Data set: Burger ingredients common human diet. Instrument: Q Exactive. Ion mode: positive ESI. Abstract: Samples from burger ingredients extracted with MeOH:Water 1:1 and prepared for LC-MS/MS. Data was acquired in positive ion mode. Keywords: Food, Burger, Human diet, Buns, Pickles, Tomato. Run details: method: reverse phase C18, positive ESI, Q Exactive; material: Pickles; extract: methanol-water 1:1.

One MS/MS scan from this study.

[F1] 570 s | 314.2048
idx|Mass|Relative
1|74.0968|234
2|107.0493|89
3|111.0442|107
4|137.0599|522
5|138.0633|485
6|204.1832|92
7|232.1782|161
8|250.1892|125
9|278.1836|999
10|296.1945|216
Tentative composition C17H29O5+. The selected precursor is its M+1 isotope peak.
